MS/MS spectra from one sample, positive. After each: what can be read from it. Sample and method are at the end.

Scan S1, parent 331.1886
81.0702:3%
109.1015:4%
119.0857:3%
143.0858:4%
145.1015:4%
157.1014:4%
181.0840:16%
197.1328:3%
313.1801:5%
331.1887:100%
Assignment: Peaks explained: 181.0840 C8H14NaO3+, 157.1014 C12H13+, 145.1015 C11H13+, 143.0858 C11H11+, 119.0857 C9H11+, 109.1015 C8H13+. Tentative composition C18H28NaO4+. RT 9.7 min.

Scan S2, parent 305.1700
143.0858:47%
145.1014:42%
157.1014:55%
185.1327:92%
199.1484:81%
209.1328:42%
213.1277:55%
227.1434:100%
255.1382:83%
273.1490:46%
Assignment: By mass alone: 157.1014 C12H13+, 145.1014 C11H13+, 143.0858 C11H11+. RT 9.8 min.

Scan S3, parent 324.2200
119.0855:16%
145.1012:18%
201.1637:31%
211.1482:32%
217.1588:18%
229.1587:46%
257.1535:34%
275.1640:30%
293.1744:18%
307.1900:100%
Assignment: By mass alone: 145.1012 C11H13+, 119.0855 C9H11+. RT 9.8 min.

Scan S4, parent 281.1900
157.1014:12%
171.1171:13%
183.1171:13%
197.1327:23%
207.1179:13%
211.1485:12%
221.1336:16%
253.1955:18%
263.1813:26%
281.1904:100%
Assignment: Neutral losses: CO to 253.1955. Composition C20H25O+; not identified further. RT 9.8 min.

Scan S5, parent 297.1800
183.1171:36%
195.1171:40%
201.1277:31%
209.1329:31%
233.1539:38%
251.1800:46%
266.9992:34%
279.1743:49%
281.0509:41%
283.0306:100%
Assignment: No confident match or formula. RT 9.9 min.

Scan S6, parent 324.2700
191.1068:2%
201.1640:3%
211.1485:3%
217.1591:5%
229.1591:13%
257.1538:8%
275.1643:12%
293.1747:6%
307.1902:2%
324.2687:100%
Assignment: No confident match or formula. RT 10.0 min.

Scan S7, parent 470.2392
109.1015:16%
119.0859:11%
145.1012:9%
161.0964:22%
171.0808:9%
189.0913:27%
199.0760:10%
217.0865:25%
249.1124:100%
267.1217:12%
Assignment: C23H36NO9+; most likely C23H32O9 as [M+NH4]+. No structure assigned. RT 10.0 min.

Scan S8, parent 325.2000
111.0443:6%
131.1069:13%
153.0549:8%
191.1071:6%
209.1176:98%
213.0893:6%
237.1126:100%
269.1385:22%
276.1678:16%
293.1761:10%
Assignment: Neutral losses: C4H8 to 269.1385. Assigned ions: 293.1761 C17H25O4+, 269.1385 C14H21O5+, 237.1126 C13H17O4+, 209.1176 C12H17O3+, 153.0549 C8H9O3+, 131.1069 C7H15O2+. C18H29O5+; most likely C18H28O5 as [M+H]+. No structure assigned. RT 10.1 min.

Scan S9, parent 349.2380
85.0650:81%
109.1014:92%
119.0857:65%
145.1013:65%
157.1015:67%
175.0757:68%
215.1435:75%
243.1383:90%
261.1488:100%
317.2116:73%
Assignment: Neutral losses: CH4O to 317.2116. Tentative composition C21H33O4+. RT 10.1 min.

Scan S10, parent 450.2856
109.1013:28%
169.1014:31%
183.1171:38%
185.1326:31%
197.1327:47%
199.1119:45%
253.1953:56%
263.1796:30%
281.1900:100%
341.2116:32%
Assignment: C25H40NO6+; most likely C25H36O6 as [M+NH4]+. No structure assigned. RT 10.2 min.

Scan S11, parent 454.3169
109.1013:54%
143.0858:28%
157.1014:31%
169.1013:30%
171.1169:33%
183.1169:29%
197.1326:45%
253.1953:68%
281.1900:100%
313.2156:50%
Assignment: C25H44NO6+; most likely C25H40O6 as [M+NH4]+. No structure assigned. RT 10.4 min.
Candidates for C25H40O6 [M+NH4]+, with the chance of each: COC1CC2(OC)OC(OC)C3C(OC(C)=O)CC(C(C)=CCC=C(C)C)C3C2C1C: 0.11; none of these: 0.89

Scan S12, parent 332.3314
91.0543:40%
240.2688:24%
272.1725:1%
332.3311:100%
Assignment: [M]+ of C23H42N; a weak lead is Benzyl-dimethyl-tetradecylammonium, CCCCCCCCCCCCCC[N+](C)(C)Cc1ccccc1 or something close to it. Likely class: Benzene and substituted derivatives. RT 10.4 min.
Candidates for C23H42N [M]+, with the chance of each: Benzyl-dimethyl-tetradecylammonium, CCCCCCCCCCCCCC[N+](C)(C)Cc1ccccc1: 0.32; none of these: 0.68

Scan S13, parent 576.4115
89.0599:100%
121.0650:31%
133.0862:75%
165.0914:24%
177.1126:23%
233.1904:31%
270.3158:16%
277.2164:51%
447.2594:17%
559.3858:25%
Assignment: Neutral losses: NH3 to 559.3858. [M+NH4]+ of C30H54O9; best candidate, uncertain: Anapoe-X-114, CC(C)(C)CC(C)(C)c1ccc(OCCOCCOCCOCCOCCOCCOCCOCCO)cc1. RT 10.4 min.
Candidates for C30H54O9 [M+NH4]+, with the chance of each: Anapoe-X-114, CC(C)(C)CC(C)(C)c1ccc(OCCOCCOCCOCCOCCOCCOCCOCCO)cc1: 0.53; CCCCCCCCc1ccc(OCCOCCOCCOCCOCCOCCOCCOCCO)cc1: 0.11; none of these: 0.36

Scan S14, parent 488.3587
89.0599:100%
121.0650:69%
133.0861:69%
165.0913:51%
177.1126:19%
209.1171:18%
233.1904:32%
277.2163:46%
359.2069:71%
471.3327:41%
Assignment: Neutral losses: NH3 to 471.3327. Assigned ions: 471.3327 C26H47O7+, 359.2069 C18H31O7+, 165.0913 C10H13O2+, 121.0650 C8H9O+. [M+NH4]+ of C26H46O7, probably CC(C)(C)CC(C)(C)c1ccc(OCCOCCOCCOCCOCCOCCO)cc1. Likely class: Benzene and substituted derivatives. RT 10.4 min.
Candidates for C26H46O7 [M+NH4]+, with the chance of each: CC(C)(C)CC(C)(C)c1ccc(OCCOCCOCCOCCOCCOCCO)cc1: 0.77; none of these: 0.23

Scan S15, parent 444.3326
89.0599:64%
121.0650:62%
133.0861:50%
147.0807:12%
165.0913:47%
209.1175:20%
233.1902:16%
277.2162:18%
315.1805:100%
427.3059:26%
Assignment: Neutral losses: NH3 to 427.3059. [M+NH4]+ of C24H42O6, probably CC(C)(C)CC(C)(C)c1ccc(OCCOCCOCCOCCOCCO)cc1. Likely class: Benzene and substituted derivatives. RT 10.4 min.
Candidates for C24H42O6 [M+NH4]+, with the chance of each: CC(C)(C)CC(C)(C)c1ccc(OCCOCCOCCOCCOCCO)cc1: 0.75; none of these: 0.25

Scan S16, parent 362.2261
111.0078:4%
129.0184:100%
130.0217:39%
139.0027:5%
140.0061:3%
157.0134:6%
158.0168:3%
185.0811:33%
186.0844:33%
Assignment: [M+H]+ of C18H32O7; best candidate, uncertain: Tributyl citrate, CCCCOC(=O)CC(O)(CC(=O)OCCCC)C(=O)OCCCC. The selected precursor is its M+1 isotope peak. RT 10.5 min.

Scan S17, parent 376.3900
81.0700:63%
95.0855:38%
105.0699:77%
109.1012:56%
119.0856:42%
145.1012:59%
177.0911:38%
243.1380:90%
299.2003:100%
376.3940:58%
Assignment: By mass alone: 145.1012 C11H13+, 105.0699 C8H9+, 81.0700 C6H9+. RT 10.5 min.

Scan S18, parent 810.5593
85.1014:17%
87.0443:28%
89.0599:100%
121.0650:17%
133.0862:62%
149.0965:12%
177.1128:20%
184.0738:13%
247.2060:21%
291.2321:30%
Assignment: Assigned ions: 291.2321 C19H31O2+, 133.0862 C6H13O3+, 89.0599 C4H9O2+. [M+NH4]+ of C41H76O14; a weak lead is CCCCCCCCCc1ccc(OCCOCCOCCOCCOCCOCCOCCOCCOCCOCCOCCOCCOCCO)cc1 or something close to it. RT 10.6 min.
Candidates for C41H76O14 [M+NH4]+, with the chance of each: CCCCCCCCCc1ccc(OCCOCCOCCOCCOCCOCCOCCOCCOCCOCCOCCOCCOCCO)cc1: 0.23; CCCCCCC(C)(C)c1ccc(OCCOCCOCCOCCOCCOCCOCCOCCOCCOCCOCCOCCOCCO)cc1: 0.05; CCC(C)CCC(CC)c1ccc(OCCOCCOCCOCCOCCOCCOCCOCCOCCOCCOCCOCCOCCO)cc1: 0.05; CCCCCC(C)(CC)c1ccc(OCCOCCOCCOCCOCCOCCOCCOCCOCCOCCOCCOCCOCCO)cc1: 0.03; none of these: 0.64

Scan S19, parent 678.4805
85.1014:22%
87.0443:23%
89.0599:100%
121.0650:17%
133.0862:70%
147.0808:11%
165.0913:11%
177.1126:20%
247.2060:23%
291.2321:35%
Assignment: [M+NH4]+ of C35H64O11; a weak lead is CCCCCCCCCc1ccc(OCCOCCOCCOCCOCCOCCOCCOCCOCCOCCO)cc1 or something close to it. Likely class: Phenol ethers. RT 10.6 min.
Candidates for C35H64O11 [M+NH4]+, with the chance of each: CCCCCCCCCc1ccc(OCCOCCOCCOCCOCCOCCOCCOCCOCCOCCO)cc1: 0.18; CCCCCCC(C)(C)c1ccc(OCCOCCOCCOCCOCCOCCOCCOCCOCCOCCO)cc1: 0.14; CC(C)CC(C)CC(C)c1ccc(OCCOCCOCCOCCOCCOCCOCCOCCOCCOCCO)cc1: 0.06; none of these: 0.62

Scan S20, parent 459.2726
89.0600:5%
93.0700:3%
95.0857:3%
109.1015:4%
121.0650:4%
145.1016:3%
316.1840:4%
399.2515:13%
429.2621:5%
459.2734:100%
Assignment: Neutral losses: CH2O to 429.2621, C2H4O2 to 399.2515. Tentative composition C25H40NaO6+. RT 10.6 min.
Candidates for C25H40O6 [M+Na]+, with the chance of each: CC(=O)OC1CCC2(CO)C(CCC3C2CCC2(C)C(C(C)OC(C)=O)CCC32O)C1: 0.09; CC(=O)OC1CCC2(C)C3CCC4(C)C(C(C)OC(C)=O)CCC4C3CC(O)C2(O)C1: 0.04; CC(=O)OCC12CCC(O)CC1CCC1C2CCC2(C)C(C(C)OC(C)=O)CCC12O: 0.03; none of these: 0.84

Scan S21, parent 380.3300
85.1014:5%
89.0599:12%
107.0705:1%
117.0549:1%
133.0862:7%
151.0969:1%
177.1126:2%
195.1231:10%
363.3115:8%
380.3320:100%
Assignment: By mass alone: 133.0862 C6H13O3+, 89.0599 C4H9O2+, 85.1014 C6H13+. Often a marker: 133.0862 (polyethylene glycol unit), 89.0599 (polyethylene glycol unit); isomers are possible. RT 10.7 min.

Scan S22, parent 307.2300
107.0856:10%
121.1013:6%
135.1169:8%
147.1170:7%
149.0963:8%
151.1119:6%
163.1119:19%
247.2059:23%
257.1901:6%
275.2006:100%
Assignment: By mass alone: 107.0856 C8H11+. RT 10.7 min.

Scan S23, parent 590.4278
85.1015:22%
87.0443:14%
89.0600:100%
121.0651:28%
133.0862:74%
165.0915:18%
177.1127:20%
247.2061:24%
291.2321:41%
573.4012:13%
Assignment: Neutral losses: NH3 to 573.4012. [M+NH4]+ of C31H56O9; a weak lead is CCCCCCCCCc1ccc(OCCOCCOCCOCCOCCOCCOCCOCCO)cc1 or something close to it. Likely class: Phenol ethers. RT 10.7 min.
Candidates for C31H56O9 [M+NH4]+, with the chance of each: CCCCCCCCCc1ccc(OCCOCCOCCOCCOCCOCCOCCOCCO)cc1: 0.30; CCCCCCC(C)(C)c1ccc(OCCOCCOCCOCCOCCOCCOCCOCCO)cc1: 0.20; none of these: 0.50

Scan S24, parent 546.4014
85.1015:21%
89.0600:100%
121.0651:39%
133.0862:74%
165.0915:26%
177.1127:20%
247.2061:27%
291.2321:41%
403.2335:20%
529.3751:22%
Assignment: Neutral losses: NH3 to 529.3751. [M+NH4]+ of C29H52O8; a weak lead is CCCCCCCCCc1ccc(OCCOCCOCCOCCOCCOCCOCCO)cc1 or something close to it. Likely class: Benzene and substituted derivatives. RT 10.7 min.
Candidates for C29H52O8 [M+NH4]+, with the chance of each: CCCCCCCCCc1ccc(OCCOCCOCCOCCOCCOCCOCCO)cc1: 0.22; CCCCCCC(C)(C)c1ccc(OCCOCCOCCOCCOCCOCCOCCO)cc1: 0.18; none of these: 0.60

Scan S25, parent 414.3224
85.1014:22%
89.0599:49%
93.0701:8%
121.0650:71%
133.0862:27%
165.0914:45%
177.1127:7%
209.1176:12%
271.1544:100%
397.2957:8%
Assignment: Fragments: 271.1544 C14H23O5+, 165.0914 C10H13O2+, 121.0650 C8H9O+, 85.1014 C6H13+. C23H44NO5+; most likely C23H40O5 as [M+NH4]+. No structure assigned. RT 10.7 min.
Candidates for C23H40O5 [M+NH4]+, with the chance of each: CCCCCCC(C)(C)c1ccc(OCCOCCOCCOCCO)cc1: 0.30; none of these: 0.70

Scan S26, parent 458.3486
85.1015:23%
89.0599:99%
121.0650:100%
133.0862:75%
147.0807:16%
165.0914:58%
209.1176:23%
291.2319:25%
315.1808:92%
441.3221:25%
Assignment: Neutral losses: NH3 to 441.3221. [M+NH4]+ of C25H44O6; a weak lead is CCCCCCCCCc1ccc(OCCOCCOCCOCCOCCO)cc1 or something close to it. Likely class: Benzene and substituted derivatives. RT 10.7 min.
Candidates for C25H44O6 [M+NH4]+, with the chance of each: CCCCCCC(C)(C)c1ccc(OCCOCCOCCOCCOCCO)cc1: 0.28; CCCCCCCCCc1ccc(OCCOCCOCCOCCOCCO)cc1: 0.14; none of these: 0.58

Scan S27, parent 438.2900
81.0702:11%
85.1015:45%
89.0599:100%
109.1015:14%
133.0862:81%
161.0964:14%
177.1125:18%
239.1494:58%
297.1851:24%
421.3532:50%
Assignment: By mass alone: 133.0862 C6H13O3+, 89.0599 C4H9O2+, 85.1015 C6H13+. Often a marker: 133.0862 (polyethylene glycol unit), 89.0599 (polyethylene glycol unit); isomers are possible. RT 10.8 min.

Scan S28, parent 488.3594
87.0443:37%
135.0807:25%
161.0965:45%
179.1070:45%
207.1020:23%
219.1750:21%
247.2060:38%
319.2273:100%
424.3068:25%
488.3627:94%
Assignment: By mass alone: 135.0807 C9H11O+, 87.0443 C4H7O2+. RT 10.8 min.

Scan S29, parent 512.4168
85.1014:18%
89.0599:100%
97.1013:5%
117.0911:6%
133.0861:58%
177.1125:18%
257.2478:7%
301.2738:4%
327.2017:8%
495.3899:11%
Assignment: Neutral losses: NH3 to 495.3899. [M+NH4]+ of C26H54O8; probably Dodecylheptaglycol, CCCCCCCCCCCCOCCOCCOCCOCCOCCOCCOCCO or a near isomer. Likely class: Organooxygen compounds. RT 10.9 min.
Candidates for C26H54O8 [M+NH4]+, with the chance of each: Dodecylheptaglycol, CCCCCCCCCCCCOCCOCCOCCOCCOCCOCCOCCO: 0.70; none of these: 0.30

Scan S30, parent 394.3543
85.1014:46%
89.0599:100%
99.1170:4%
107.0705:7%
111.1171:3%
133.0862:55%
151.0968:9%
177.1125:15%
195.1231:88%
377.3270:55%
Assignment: Neutral losses: NH3 to 377.3270. By mass alone: 133.0862 C6H13O3+, 89.0599 C4H9O2+, 85.1014 C6H13+. Often a marker: 133.0862 (polyethylene glycol unit), 89.0599 (polyethylene glycol unit); isomers are possible. RT 10.9 min.

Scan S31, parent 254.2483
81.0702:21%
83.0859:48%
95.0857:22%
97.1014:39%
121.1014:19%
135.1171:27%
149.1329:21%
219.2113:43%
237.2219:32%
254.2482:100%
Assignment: Neutral losses: NH3 to 237.2219, H2O + NH3 to 219.2113. Fragment formulas: 219.2113 C16H27+, 97.1014 C7H13+, 83.0859 C6H11+. C16H32NO+; most likely C16H31NO as [M+H]+. No structure assigned. Likely class: Fatty Acyls. RT 10.9 min.

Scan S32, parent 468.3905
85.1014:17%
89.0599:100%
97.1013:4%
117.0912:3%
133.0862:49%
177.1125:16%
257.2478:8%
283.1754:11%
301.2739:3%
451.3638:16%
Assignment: Neutral losses: NH3 to 451.3638. Fragment formulas: 451.3638 C24H51O7+, 85.1014 C6H13+. C24H54NO7+; most likely C24H50O7 as [M+NH4]+. No structure assigned. Likely class: Organooxygen compounds. RT 10.9 min.
Candidates for C24H50O7 [M+NH4]+, with the chance of each: Hexaethylene glycol monododecyl ether, CCCCCCCCCCCCOCCOCCOCCOCCOCCOCCO: 0.38; CCCCCCCCCCC(C)OCCOCCOCCOCCOCCOCCO (in silico): 0.05; none of these: 0.57

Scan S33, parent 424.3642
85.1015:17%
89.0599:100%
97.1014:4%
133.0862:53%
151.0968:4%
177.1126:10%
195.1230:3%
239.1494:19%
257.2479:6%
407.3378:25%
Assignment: Neutral losses: NH3 to 407.3378. [M+NH4]+ of C22H46O6; probably Laureth-5, CCCCCCCCCCCCOCCOCCOCCOCCOCCO or a near isomer. Likely class: Organooxygen compounds. RT 10.9 min.
Candidates for C22H46O6 [M+NH4]+, with the chance of each: Laureth-5, CCCCCCCCCCCCOCCOCCOCCOCCOCCO: 0.82; none of these: 0.18

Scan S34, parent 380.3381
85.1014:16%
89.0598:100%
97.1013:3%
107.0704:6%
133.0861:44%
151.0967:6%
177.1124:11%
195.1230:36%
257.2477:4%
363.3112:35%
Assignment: Neutral losses: NH3 to 363.3112. Fragments: 363.3112 C20H43O5+, 195.1230 C8H19O5+, 151.0967 C6H15O4+, 107.0704 C4H11O3+, 85.1014 C6H13+. [M+NH4]+ of C20H42O5; probably 3,6,9,12-Tetraoxatetracosan-1-ol, CCCCCCCCCCCCOCCOCCOCCOCCO or a near isomer. Likely class: Organooxygen compounds. RT 10.9 min.
Candidates for C20H42O5 [M+NH4]+, with the chance of each: 3,6,9,12-Tetraoxatetracosan-1-ol, CCCCCCCCCCCCOCCOCCOCCOCCO: 0.83; 2-[2-[2-[2-(3-methylundecoxy)ethoxy]ethoxy]ethoxy]ethanol, CCCCCCCCC(C)CCOCCOCCOCCOCCO: 0.06; none of these: 0.11

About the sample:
Source given for the study: environmental samples
Mass spectrometer: Q Exactive
This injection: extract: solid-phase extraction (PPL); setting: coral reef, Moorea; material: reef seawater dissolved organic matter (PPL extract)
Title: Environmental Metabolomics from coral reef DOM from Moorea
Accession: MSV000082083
